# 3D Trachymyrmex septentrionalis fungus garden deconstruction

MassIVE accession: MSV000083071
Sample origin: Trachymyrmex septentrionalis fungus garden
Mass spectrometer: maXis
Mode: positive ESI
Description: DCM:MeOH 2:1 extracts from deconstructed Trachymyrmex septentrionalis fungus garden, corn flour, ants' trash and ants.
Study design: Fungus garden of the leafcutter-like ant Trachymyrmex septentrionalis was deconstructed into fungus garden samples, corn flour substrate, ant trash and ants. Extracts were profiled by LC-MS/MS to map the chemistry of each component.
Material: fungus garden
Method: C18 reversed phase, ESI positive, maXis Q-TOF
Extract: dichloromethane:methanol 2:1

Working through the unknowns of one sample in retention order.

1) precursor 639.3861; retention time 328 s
    602.0242 (0.02)
    474.1973 (0.02)
    333.1969 (0.05)
    332.1924 (0.16)
    331.1874 (1.00) C18H28NaO4+
    316.9985 (0.03)
    305.0003 (0.05)
    286.9917 (0.12)
Best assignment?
Ion formula probably C36H56NaO8+. A better scan would help confirm this. (p = 0.85)

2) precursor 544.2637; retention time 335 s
    338.2770 (0.12)
    337.2723 (0.34) C19H38NaO3+
    337.2090 (0.05)
    264.2406 (0.06)
    263.2324 (0.05)
    210.0036 (0.07)
    209.0050 (0.08) C7H6NaO6+
    207.9980 (1.00) C3H8NNaO6P+
    177.1668 (0.06)
    122.1021 (0.05)
    121.0310 (0.05)
    120.9668 (0.21)
    109.1049 (0.07)
    107.0855 (0.08) C8H11+
Annotation?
Likely the lipid LPS 18:2 (C24H44NO9P, [M+Na]+). (p = 0.72)

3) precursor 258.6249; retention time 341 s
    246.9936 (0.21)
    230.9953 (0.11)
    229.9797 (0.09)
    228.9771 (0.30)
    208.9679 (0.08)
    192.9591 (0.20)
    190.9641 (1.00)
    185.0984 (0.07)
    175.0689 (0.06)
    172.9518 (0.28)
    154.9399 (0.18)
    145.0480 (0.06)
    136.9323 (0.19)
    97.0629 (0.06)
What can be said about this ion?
Likely inorganic or metal-containing ion. (p = 0.80)

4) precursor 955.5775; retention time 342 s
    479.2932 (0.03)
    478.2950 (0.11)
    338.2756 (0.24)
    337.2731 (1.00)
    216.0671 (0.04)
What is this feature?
Ion formula probably C46H89N2O14P2+. Class: Glycerophospholipids. (p = 0.87)

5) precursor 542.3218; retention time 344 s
    542.3224 (0.05) C26H50NNaO7P+ (precursor)
    484.2578 (0.08)
    483.2499 (0.32) C23H41NaO7P+
    360.2614 (0.04)
    359.2599 (0.05) C23H35O3+
    339.2802 (0.04)
    338.2753 (0.11)
    337.2730 (0.54)
    240.1064 (0.03)
    177.1635 (0.03)
    164.9912 (0.05)
    146.9830 (1.00) C2H5NaO4P+
    107.0845 (0.02)
    95.0866 (0.03)
Identity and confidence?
Ion C26H50NNaO7P+, likely [M+Na]+ of C26H50NO7P; structure open. Class: Glycerophospholipids. (p = 0.97)

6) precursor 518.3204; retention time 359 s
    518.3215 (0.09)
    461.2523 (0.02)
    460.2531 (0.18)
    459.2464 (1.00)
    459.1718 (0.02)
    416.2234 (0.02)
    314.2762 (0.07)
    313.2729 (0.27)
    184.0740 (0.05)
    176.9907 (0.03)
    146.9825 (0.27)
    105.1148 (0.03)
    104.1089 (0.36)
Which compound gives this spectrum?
Composition C24H50NNaO7P+; not identified further. A better scan would help confirm this.

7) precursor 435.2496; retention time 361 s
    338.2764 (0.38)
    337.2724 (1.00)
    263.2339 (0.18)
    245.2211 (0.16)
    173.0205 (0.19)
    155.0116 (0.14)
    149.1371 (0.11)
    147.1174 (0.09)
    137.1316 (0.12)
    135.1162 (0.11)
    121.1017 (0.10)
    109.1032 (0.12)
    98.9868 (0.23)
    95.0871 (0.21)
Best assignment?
Composition C21H40O7P+; not identified further. A better scan would help confirm this.

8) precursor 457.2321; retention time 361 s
    457.2345 (0.11) C21H39NaO7P+ (precursor)
    359.2545 (0.12) C21H36NaO3+
    338.2752 (0.23)
    337.2732 (1.00) C19H38NaO3+
    263.2418 (0.07)
    229.1656 (0.07)
    195.0025 (0.23) C3H9NaO6P+
    186.0713 (0.08)
    161.1303 (0.08)
    123.1217 (0.16)
    121.1015 (0.13) C9H13+
    120.9654 (0.22)
    111.1189 (0.08)
    105.0724 (0.07)
Identity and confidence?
Likely the lipid LPA 18:2 (C21H39O7P, [M+Na]+). (p = 0.75)

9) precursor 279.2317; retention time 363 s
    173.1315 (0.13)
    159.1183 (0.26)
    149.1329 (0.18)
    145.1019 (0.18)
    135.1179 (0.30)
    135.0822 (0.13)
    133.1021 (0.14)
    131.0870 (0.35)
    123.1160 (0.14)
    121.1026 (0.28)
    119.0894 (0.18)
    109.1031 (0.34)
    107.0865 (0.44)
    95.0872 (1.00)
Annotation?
Composition C18H31O2+; not identified further.

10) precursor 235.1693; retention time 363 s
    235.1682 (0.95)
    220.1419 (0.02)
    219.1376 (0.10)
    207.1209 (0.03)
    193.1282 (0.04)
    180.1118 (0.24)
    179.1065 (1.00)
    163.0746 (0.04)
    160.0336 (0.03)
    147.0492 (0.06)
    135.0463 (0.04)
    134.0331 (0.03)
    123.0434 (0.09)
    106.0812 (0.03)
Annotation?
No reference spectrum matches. Ranked ion formulas (unconfirmed): C15H23O2+, score 0.40. Neutral losses: C4H8 to 179.1065.

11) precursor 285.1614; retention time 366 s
    229.1005 (0.12) C11H18O3P+
    191.0524 (0.02)
    174.0394 (0.12)
    173.0370 (1.00) C7H10O3P+
    148.1217 (0.03)
    147.1191 (0.18)
    119.0878 (0.04)
    105.0727 (0.03)
    97.0040 (0.03)
    96.0518 (0.03)
    95.0501 (0.13)
Which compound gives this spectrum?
Ion C15H26O3P+, likely [M+H]+ of C15H25O3P; structure open. A better scan would help confirm this. (p = 0.78)

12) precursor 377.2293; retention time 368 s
    377.2299 (1.00) C20H34NaO5+ (precursor)
    357.3149 (0.04)
    351.2016 (0.03)
    346.2127 (0.04) C19H31NaO4+•
    345.2032 (0.10) C19H30NaO4+
    339.1848 (0.10)
    331.2130 (0.03)
    314.1822 (0.08)
    313.1782 (0.27)
    302.1960 (0.03)
    222.1556 (0.02)
    202.1078 (0.11)
    149.0168 (0.02)
    141.0578 (0.03)
What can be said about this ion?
Ion formula probably C20H34NaO5+. A better scan would help confirm this. (p = 0.83)

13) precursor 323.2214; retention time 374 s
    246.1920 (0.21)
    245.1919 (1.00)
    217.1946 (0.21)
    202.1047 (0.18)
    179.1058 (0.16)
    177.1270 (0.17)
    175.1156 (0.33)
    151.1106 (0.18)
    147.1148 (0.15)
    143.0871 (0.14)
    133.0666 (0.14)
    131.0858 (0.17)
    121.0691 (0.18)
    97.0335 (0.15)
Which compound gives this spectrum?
Ion formula probably C19H31O4+.

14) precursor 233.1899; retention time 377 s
    163.1108 (0.07)
    149.0963 (0.06) C10H13O+
    136.0842 (0.04)
    135.0818 (0.43) C9H11O+
    122.0702 (0.03)
    121.0664 (0.08)
    108.0538 (0.13)
    107.0877 (0.02)
    107.0504 (1.00) C7H7O+
    103.0556 (0.02)
Best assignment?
Ion formula probably C16H25O+. This spectrum alone may not be enough to confirm it. (p = 0.74)

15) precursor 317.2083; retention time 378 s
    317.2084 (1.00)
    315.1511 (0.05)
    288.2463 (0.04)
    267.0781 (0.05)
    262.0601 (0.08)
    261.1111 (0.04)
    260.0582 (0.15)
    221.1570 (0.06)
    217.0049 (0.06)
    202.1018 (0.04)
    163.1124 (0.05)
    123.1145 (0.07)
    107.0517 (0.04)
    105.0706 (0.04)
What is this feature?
Composition C18H30NaO3+; not identified further. Another ion of the same compound would help confirm this.

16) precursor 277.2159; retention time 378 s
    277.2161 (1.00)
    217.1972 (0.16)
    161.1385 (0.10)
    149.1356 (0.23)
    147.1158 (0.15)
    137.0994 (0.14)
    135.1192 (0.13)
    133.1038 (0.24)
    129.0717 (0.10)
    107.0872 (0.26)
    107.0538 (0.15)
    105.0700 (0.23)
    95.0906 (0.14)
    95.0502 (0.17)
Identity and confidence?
Composition C18H29O2+; not identified further.

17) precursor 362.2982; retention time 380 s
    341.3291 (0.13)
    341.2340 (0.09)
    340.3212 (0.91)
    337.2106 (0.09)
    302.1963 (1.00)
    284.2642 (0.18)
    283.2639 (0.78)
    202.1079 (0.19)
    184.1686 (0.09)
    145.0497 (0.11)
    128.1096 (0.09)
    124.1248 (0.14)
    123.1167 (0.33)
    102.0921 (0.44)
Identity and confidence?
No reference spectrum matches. Formula: undetermined. By mass alone: 123.1167 C9H15+, 102.0921 C5H12NO+.

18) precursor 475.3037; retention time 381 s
    304.2342 (0.05)
    303.2332 (0.19) C20H31O2+
    233.1537 (0.12) C15H21O2+
    215.1425 (0.22) C15H19O+
    207.1013 (0.04) C12H15O3+
    201.1289 (0.06) C14H17O+
    197.1313 (0.05)
    189.0915 (0.09) C12H13O2+
    180.1109 (0.14)
    179.1070 (1.00) C11H15O2+
    173.1330 (0.07) C13H17+
    161.0969 (0.21) C11H13O+
    137.0620 (0.06)
    125.1356 (0.06)
Which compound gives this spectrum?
Ion formula probably C28H43O6+. (p = 0.80)

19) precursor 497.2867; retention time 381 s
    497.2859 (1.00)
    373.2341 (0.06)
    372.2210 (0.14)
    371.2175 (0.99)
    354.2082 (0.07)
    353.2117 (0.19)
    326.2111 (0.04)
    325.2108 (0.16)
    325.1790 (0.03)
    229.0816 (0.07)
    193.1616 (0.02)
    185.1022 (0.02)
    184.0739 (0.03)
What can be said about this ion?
Ion formula probably C28H42NaO6+. Another ion of the same compound would help confirm this.

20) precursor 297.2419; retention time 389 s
    279.2307 (0.26)
    261.2195 (0.23)
    243.2096 (0.33)
    173.1334 (0.33)
    159.1195 (0.29)
    149.1331 (1.00) C11H17+
    147.1191 (0.28)
    135.1179 (0.57) C10H15+
    131.0867 (0.28) C10H11+
    121.1024 (0.55) C9H13+
    111.0825 (0.29)
    109.1031 (0.70)
    107.0868 (0.82) C8H11+
    95.0874 (0.86)
Identity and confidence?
Tentatively the lipid FA 18:2;O (C18H32O3, [M+H]+). A better scan would help confirm this. (p = 0.52)

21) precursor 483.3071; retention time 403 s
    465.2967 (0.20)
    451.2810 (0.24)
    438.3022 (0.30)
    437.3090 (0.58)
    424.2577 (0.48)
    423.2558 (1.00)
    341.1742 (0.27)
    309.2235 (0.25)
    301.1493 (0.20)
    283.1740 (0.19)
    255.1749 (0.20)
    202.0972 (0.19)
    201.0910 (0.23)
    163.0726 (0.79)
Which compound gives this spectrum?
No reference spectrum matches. Formula: undetermined. Neutral losses: H2O to 465.2967, CH4O to 451.2810.

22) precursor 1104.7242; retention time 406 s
    700.6527 (0.06)
    684.6375 (0.16)
    683.6401 (0.48)
    682.6360 (1.00) C42H84NO5+
    681.6574 (0.17)
    680.6503 (0.24)
    664.6330 (0.08)
    646.5942 (0.05) C38H81NO4P+
    622.0275 (0.15)
    531.2546 (0.05)
    300.2918 (0.06) C18H38NO2+
    282.2773 (0.06)
    186.0979 (0.05)
    120.0786 (0.06)
Best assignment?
[M+H]+ of C54H106NO19P; a weak lead is MIPC-D (C24), CCCCCCCCCCCCCCCCCCCCCC(O)C(O)C(=O)NC(COP(=O)(O)OC1C(O)C(O)C(O)C(O)C1OC1OC(CO)C(O)C(O)C1O)C(O)C(O)CCCCCCCCCCCCCC or something close to it. (p = 0.51).
Ranked candidates for C54H106NO19P [M+H]+: MIPC-D (C24), CCCCCCCCCCCCCCCCCCCCCC(O)C(O)C(=O)NC(COP(=O)(O)OC1C(O)C(O)C(O)C(O)C1OC1OC(CO)C(O)C(O)C1O)C(O)C(O)CCCCCCCCCCCCCC, p=0.16 | other, p=0.84

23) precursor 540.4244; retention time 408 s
    540.4227 (0.11) C31H58NO6+ (precursor)
    537.6093 (0.04)
    367.3375 (0.02)
    366.3352 (0.05)
    342.3251 (0.02)
    341.3237 (0.21)
    340.3205 (1.00) C21H42NO2+
    300.2915 (0.02)
    284.2658 (0.08)
    283.2639 (0.44) C18H35O2+
    123.1178 (0.15) C9H15+
    102.0934 (0.15)
Identity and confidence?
Ion C31H58NO6+, likely [M+H]+ of C31H57NO6; structure open. Class: Fatty Acyls. (p = 0.81).
Ranked candidates for C31H57NO6 [M+H]+: CCCCCCCCCCCCCCCC(=O)OCCN1C(C)(C)CC(OC(=O)CCC(=O)O)CC1(C)C (in silico), p=0.23 | other, p=0.77

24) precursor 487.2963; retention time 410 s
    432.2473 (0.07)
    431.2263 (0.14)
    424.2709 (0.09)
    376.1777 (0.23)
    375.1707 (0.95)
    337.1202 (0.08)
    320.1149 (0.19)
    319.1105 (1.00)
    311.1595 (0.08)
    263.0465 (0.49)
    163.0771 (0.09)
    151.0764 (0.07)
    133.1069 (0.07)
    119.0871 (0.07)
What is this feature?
Ion formula probably C29H44O4P+. A better scan would help confirm this.

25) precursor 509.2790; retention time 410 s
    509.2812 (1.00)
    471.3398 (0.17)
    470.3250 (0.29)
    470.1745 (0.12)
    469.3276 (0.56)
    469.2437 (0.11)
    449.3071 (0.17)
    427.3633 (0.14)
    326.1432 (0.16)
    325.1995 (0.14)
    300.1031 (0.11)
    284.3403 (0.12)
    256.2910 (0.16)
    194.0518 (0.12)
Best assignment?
Ion formula probably C29H43NaO4P+. Another ion of the same compound would help confirm this.

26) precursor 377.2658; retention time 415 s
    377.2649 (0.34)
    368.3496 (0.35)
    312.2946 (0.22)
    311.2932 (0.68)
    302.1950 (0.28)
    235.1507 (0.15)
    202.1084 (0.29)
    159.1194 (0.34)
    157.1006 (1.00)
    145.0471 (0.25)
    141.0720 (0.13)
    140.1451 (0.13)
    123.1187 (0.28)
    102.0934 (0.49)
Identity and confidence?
Composition C21H38NaO4+; not identified further. Another ion of the same compound would help confirm this. Some main peaks are unassigned, so the spectrum may be mixed.

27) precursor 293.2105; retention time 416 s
    223.1336 (0.10) C13H19O3+
    209.1173 (0.36) C12H17O3+
    202.1098 (0.12)
    191.1062 (0.20) C12H15O2+
    177.1270 (0.19) C12H17O+
    163.1135 (0.43)
    149.0977 (0.65) C10H13O+
    147.0804 (0.17) C10H11O+
    135.1187 (0.11)
    131.0854 (0.35) C10H11+
    109.0672 (0.18)
    107.0485 (0.11) C7H7O+
    105.0725 (0.13)
    95.0511 (1.00)
Best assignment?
Composition C18H29O3+; not identified further. (p = 1.00)

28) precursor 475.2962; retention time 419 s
    419.2340 (0.02)
    364.1744 (0.12)
    363.1711 (0.57) C20H28O4P+
    308.1137 (0.12)
    307.1089 (0.83) C16H20O4P+
    252.0499 (0.12)
    251.0469 (1.00) C12H12O4P+
    175.0175 (0.03)
What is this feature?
Ion C28H44O4P+, likely [M+H]+ of C28H43O4P; structure open. Class: Organic phosphoric acids and derivatives. (p = 0.90).
Ranked candidates for C28H43O4P [M+H]+: bis(2,4-ditert-butylphenyl) hydrogen phosphate, CC(C)(C)c1ccc(OP(=O)(O)Oc2ccc(C(C)(C)C)cc2C(C)(C)C)c(C(C)(C)C)c1, p=0.30 | bis(2,6-ditert-butylphenyl) hydrogen phosphate, CC(C)(C)c1cccc(C(C)(C)C)c1OP(=O)(O)Oc1c(C(C)(C)C)cccc1C(C)(C)C, p=0.07 | CC(C)(C)CC(C)(C)c1ccc(OP(=O)(O)Oc2ccc(C(C)(C)CC(C)(C)C)cc2)cc1, p=0.04 | bis(3,5-ditert-butylphenyl) hydrogen phosphate, CC(C)(C)c1cc(OP(=O)(O)Oc2cc(C(C)(C)C)cc(C(C)(C)C)c2)cc(C(C)(C)C)c1, p=0.03 | other, p=0.56

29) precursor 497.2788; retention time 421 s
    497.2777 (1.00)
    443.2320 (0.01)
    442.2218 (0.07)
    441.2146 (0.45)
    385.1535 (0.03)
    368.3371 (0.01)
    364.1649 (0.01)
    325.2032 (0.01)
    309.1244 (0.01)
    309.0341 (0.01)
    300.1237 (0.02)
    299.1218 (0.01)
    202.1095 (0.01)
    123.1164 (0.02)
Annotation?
Ion formula probably C24H41N4O5S+. A better scan would help confirm this.
